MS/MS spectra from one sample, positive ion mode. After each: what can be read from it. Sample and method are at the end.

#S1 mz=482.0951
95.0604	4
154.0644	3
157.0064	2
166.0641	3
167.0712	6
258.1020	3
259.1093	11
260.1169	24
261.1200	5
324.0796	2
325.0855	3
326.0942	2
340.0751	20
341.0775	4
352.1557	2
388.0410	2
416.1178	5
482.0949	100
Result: [M+H]+ of C22H19N5O4S2, probably O=S(=O)(Nc1ccccn1)c1ccc(Nc2ccc(S(=O)(=O)Nc3ccccn3)cc2)cc1. RT 3.2 min.
Candidates for C22H19N5O4S2 [M+H]+, with the chance of each: O=S(=O)(Nc1ccccn1)c1ccc(Nc2ccc(S(=O)(=O)Nc3ccccn3)cc2)cc1, p=0.73 | not listed, p=0.27
Peak assignments: m/z 95.0604 C5H7N2+ (*Nc1ccccn1) | m/z 157.0064 C5H5N2O2S+ (*S(=O)(=O)Nc1ccccn1) | m/z 325.0855 C17H15N3O2S+• | m/z 326.0942 C17H16N3O2S+ (*c1ccc(Nc2ccc(S(=O)(=O)Nc3ccccn3)cc2)cc1) | m/z 388.0410 C17H14N3O4S2+ (*S(=O)(=O)c1ccc(Nc2ccc(S(=O)(=O)Nc3ccccn3)cc2)cc1) | m/z 416.1178 C22H18N5O2S+ loss of H2O2S | m/z 482.0949 precursor

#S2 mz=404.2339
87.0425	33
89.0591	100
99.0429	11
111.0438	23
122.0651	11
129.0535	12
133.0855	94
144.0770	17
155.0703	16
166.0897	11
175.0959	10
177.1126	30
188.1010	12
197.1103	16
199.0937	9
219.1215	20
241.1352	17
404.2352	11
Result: Fragments with one fitting formula: 155.0703 C8H11O3+, 133.0855 C6H13O3+, 111.0438 C6H7O2+, 89.0591 C4H9O2+. Commonly read as 133.0855 (polyethylene glycol unit), 89.0591 (polyethylene glycol unit), though other structures fit. No formula scored well. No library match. RT 3.2 min.

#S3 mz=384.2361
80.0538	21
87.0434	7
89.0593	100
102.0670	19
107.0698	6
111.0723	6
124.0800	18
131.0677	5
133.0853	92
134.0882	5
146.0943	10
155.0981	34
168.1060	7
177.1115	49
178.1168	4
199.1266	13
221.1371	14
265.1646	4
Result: Tentative composition C20H34NO6+. A better scan would help confirm this. RT 3.2 min.
Peak assignments: m/z 87.0434 C4H7O2+ | m/z 89.0593 C4H9O2+ | m/z 107.0698 C4H11O3+ | m/z 133.0853 C6H13O3+ | m/z 177.1115 C8H17O4+ | m/z 221.1371 C10H21O5+ | m/z 265.1646 C12H25O6+

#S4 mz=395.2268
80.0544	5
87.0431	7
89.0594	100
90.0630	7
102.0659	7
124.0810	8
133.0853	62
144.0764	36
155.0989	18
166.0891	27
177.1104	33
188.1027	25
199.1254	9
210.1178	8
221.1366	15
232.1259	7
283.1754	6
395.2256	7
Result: Tentative composition C18H35O9+. Another ion of the same compound would help confirm this. RT 3.2 min.
Peak assignments: m/z 87.0431 C4H7O2+ | m/z 89.0594 C4H9O2+ | m/z 133.0853 C6H13O3+ | m/z 221.1366 C10H21O5+ | m/z 283.1754 C12H27O7+ | m/z 395.2256 precursor

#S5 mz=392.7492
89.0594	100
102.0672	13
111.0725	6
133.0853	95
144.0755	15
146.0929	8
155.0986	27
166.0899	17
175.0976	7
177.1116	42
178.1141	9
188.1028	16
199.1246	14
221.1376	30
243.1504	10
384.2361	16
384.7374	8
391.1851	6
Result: Fragments with one fitting formula: 144.0755 C5H10N3O2+, 89.0594 C4H9O2+. Commonly read as 89.0594 (polyethylene glycol unit), though other structures fit. No formula scored well. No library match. RT 3.2 min.

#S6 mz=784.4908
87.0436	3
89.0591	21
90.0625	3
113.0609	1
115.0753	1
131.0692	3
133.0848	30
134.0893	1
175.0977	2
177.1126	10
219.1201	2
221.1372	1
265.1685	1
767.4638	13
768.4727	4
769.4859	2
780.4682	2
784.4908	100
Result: [M+NH4]+ of C34H70O18, probably HO-PEG17-OH, OCCOCCOCCOCCOCCOCCOCCOCCOCCOCCOCCOCCOCCOCCOCCOCCOCCO. RT 3.2 min.
Candidates for C34H70O18 [M+NH4]+, with the chance of each: HO-PEG17-OH, OCCOCCOCCOCCOCCOCCOCCOCCOCCOCCOCCOCCOCCOCCOCCOCCOCCO, p=0.79 | not listed, p=0.21
Peak assignments: m/z 87.0436 C4H7O2+ | m/z 89.0591 C4H9O2+ (*CCOCCO) | m/z 131.0692 C6H11O3+ | m/z 133.0848 C6H13O3+ (*CCOCCOCCO) | m/z 221.1372 C10H21O5+ (*CCOCCOCCOCCOCCO) | m/z 767.4638 C34H71O18+ loss of NH3 | m/z 784.4908 precursor

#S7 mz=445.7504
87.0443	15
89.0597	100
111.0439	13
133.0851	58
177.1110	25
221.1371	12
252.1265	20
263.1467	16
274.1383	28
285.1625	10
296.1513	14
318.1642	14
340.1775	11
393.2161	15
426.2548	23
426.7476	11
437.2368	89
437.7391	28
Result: Fragments with one fitting formula: 111.0439 C6H7O2+, 89.0597 C4H9O2+, 87.0443 C4H7O2+. Commonly read as 89.0597 (polyethylene glycol unit), though other structures fit. No formula scored well. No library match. RT 3.2 min.

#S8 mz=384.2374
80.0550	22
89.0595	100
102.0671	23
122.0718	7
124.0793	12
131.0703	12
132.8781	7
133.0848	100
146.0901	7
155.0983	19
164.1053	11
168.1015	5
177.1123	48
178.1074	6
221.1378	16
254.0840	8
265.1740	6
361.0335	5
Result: Tentative composition C20H34NO6+. A better scan would help confirm this. RT 3.2 min.
Peak assignments: m/z 89.0595 C4H9O2+ | m/z 131.0703 C6H11O3+ | m/z 133.0848 C6H13O3+ | m/z 168.1015 C9H14NO2+ | m/z 177.1123 C8H17O4+ | m/z 178.1074 C7H16NO4+ | m/z 221.1378 C10H21O5+

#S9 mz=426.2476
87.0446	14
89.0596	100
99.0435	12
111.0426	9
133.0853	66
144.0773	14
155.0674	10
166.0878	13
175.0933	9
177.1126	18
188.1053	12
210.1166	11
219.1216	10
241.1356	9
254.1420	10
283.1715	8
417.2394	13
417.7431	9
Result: Fragments with one fitting formula: 133.0853 C6H13O3+, 89.0596 C4H9O2+. Commonly read as 133.0853 (polyethylene glycol unit), 89.0596 (polyethylene glycol unit), though other structures fit. No formula scored well. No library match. RT 3.2 min.

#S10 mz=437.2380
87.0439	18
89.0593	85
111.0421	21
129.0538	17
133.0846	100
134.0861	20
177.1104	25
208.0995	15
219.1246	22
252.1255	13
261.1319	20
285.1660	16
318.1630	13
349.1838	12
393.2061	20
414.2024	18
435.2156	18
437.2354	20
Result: Fragments with one fitting formula: 89.0593 C4H9O2+, 87.0439 C4H7O2+. Commonly read as 89.0593 (polyethylene glycol unit), though other structures fit. No formula scored well. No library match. RT 3.3 min.

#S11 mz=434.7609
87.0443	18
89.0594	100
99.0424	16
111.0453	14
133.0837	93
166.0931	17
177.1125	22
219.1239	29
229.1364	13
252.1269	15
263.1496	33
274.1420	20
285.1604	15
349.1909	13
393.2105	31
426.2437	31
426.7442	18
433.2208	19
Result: Fragments with one fitting formula: 89.0594 C4H9O2+, 87.0443 C4H7O2+. Commonly read as 89.0594 (polyethylene glycol unit), though other structures fit. No formula scored well. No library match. RT 3.3 min.

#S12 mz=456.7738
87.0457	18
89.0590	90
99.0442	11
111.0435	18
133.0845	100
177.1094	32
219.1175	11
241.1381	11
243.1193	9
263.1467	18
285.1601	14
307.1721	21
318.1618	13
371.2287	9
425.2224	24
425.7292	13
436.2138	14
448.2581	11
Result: Precursor loses CH5N to 425.7292. Fragments with one fitting formula: 99.0442 C5H7O2+, 89.0590 C4H9O2+. Commonly read as 89.0590 (polyethylene glycol unit), though other structures fit. No formula scored well. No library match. RT 3.3 min.

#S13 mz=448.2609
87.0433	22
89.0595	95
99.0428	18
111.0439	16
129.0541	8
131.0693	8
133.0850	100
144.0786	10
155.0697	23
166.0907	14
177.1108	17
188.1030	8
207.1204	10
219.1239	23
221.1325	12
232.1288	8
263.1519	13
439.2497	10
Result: Fragments with one fitting formula: 155.0697 C8H11O3+, 129.0541 C6H9O3+, 111.0439 C6H7O2+, 89.0595 C4H9O2+, 87.0433 C4H7O2+. Commonly read as 89.0595 (polyethylene glycol unit), though other structures fit. No formula scored well. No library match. RT 3.3 min.

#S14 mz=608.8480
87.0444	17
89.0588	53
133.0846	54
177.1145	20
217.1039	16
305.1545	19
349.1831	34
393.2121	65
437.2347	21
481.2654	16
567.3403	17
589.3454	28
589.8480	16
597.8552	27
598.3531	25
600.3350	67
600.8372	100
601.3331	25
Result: Fragments with one fitting formula: 89.0588 C4H9O2+, 87.0444 C4H7O2+. Commonly read as 89.0588 (polyethylene glycol unit), though other structures fit. No formula scored well. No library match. RT 3.3 min.

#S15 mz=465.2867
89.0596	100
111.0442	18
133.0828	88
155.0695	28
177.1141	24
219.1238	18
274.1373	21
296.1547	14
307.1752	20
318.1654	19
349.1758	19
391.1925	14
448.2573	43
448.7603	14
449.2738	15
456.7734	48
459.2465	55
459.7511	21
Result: Fragments with one fitting formula: 111.0442 C6H7O2+, 89.0596 C4H9O2+. Commonly read as 89.0596 (polyethylene glycol unit), though other structures fit. No formula scored well. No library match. RT 3.3 min.

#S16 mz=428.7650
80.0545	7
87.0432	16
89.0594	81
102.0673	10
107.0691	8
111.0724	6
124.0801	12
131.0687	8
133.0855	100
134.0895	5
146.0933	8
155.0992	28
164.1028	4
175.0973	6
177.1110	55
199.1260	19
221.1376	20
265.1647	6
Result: Fragments with one fitting formula: 133.0855 C6H13O3+, 107.0691 C4H11O3+, 89.0594 C4H9O2+, 87.0432 C4H7O2+. Commonly read as 133.0855 (polyethylene glycol unit), 89.0594 (polyethylene glycol unit), though other structures fit. No formula scored well. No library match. RT 3.3 min.

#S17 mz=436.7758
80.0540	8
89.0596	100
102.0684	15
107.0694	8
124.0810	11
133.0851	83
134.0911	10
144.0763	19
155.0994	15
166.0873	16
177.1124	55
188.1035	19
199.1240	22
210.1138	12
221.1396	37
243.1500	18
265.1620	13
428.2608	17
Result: Fragments with one fitting formula: 107.0694 C4H11O3+, 89.0596 C4H9O2+. Commonly read as 89.0596 (polyethylene glycol unit), though other structures fit. No formula scored well. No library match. RT 3.3 min.

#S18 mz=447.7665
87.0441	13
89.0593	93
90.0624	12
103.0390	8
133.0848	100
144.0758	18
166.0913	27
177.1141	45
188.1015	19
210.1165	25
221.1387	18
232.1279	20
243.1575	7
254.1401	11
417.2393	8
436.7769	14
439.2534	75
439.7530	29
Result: Fragments with one fitting formula: 144.0758 C5H10N3O2+, 103.0390 C4H7O3+, 89.0593 C4H9O2+, 87.0441 C4H7O2+. Commonly read as 89.0593 (polyethylene glycol unit), though other structures fit. No formula scored well. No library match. RT 3.3 min.

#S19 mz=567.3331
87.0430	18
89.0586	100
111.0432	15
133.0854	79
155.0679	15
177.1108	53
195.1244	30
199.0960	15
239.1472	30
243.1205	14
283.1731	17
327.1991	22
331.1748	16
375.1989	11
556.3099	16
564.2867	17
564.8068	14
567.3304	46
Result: Fragments with one fitting formula: 133.0854 C6H13O3+, 89.0586 C4H9O2+, 87.0430 C4H7O2+. Commonly read as 133.0854 (polyethylene glycol unit), 89.0586 (polyethylene glycol unit), though other structures fit. No formula scored well. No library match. RT 3.3 min.

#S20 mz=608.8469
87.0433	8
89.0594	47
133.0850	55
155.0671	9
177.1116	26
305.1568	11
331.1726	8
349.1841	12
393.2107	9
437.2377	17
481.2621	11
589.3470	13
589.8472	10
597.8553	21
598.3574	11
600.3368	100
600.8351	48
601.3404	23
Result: Fragments with one fitting formula: 89.0594 C4H9O2+, 87.0433 C4H7O2+. Commonly read as 89.0594 (polyethylene glycol unit), though other structures fit. No formula scored well. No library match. RT 3.3 min.

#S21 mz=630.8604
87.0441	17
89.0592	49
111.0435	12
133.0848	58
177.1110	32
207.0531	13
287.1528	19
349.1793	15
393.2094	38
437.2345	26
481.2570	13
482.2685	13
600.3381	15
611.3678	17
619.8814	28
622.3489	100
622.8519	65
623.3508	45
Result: Fragments with one fitting formula: 111.0435 C6H7O2+, 89.0592 C4H9O2+, 87.0441 C4H7O2+. Commonly read as 89.0592 (polyethylene glycol unit), though other structures fit. No formula scored well. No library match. RT 3.3 min.

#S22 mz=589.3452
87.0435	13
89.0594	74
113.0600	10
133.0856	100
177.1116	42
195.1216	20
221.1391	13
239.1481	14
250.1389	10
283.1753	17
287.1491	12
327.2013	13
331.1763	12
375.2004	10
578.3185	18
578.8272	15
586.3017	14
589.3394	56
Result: The ion is C26H53O14+. A better scan would help confirm this. RT 3.4 min.
Candidates for C26H52O14 [M+H]+, with the chance of each: COC(=O)CCOCCOCCOCCOCCOCCOCCOCCOCCOCCOCCOCCO, p=0.07 | CC(=O)OCCOCCOCCOCCOCCOCCOCCOCCOCCOCCOCCOCCO (in silico), p=0.04 | not listed, p=0.89
Peak assignments: m/z 87.0435 C4H7O2+ | m/z 89.0594 C4H9O2+ | m/z 113.0600 C6H9O2+ | m/z 133.0856 C6H13O3+ | m/z 177.1116 C8H17O4+ | m/z 195.1216 C8H19O5+ | m/z 239.1481 C10H23O6+ | m/z 283.1753 C12H27O7+ | m/z 287.1491 C14H23O6+ | m/z 327.2013 C14H31O8+ | m/z 589.3394 precursor

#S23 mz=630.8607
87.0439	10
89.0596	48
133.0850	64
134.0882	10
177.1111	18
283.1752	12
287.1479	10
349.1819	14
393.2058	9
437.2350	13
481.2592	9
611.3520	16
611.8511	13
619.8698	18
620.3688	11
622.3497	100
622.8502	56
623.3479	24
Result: Fragments with one fitting formula: 89.0596 C4H9O2+, 87.0439 C4H7O2+. Commonly read as 89.0596 (polyethylene glycol unit), though other structures fit. No formula scored well. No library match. RT 3.4 min.

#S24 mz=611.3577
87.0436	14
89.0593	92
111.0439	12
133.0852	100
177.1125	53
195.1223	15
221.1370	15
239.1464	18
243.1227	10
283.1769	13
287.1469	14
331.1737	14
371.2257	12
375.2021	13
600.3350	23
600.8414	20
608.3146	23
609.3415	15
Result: Tentative composition C34H52NaO8+. A better scan would help confirm this. RT 3.4 min.
Peak assignments: m/z 87.0436 C4H7O2+ | m/z 111.0439 C6H7O2+ | m/z 195.1223 C8H19O5+ | m/z 243.1227 C12H19O5+ | m/z 287.1469 C14H23O6+ | m/z 331.1737 C16H27O7+

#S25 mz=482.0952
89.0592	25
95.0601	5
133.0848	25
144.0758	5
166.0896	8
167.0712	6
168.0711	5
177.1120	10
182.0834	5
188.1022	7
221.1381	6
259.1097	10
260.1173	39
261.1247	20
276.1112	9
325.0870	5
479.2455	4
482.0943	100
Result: [M+H]+ of C22H19N5O4S2; best candidate, uncertain: O=S(=O)(Nc1ccccn1)c1ccc(Nc2ccc(S(=O)(=O)Nc3ccccn3)cc2)cc1. A better scan would help confirm this. RT 3.4 min.
Candidates for C22H19N5O4S2 [M+H]+, with the chance of each: O=S(=O)(Nc1ccccn1)c1ccc(Nc2ccc(S(=O)(=O)Nc3ccccn3)cc2)cc1, p=0.63 | not listed, p=0.37
Peak assignments: m/z 95.0601 C5H7N2+ | m/z 144.0758 C5H10N3O2+ | m/z 325.0870 C19H17O3S+ | m/z 482.0943 precursor

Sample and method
Organism or sample type: Homo sapiens
MS platform: maXis
Study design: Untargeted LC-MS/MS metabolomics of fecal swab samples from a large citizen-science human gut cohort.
Clinical group: unhealthy (not otherwise specified)
Material: feces
Extract: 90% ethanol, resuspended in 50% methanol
Project: AmericanGut3K dataset
Tags: Fecal
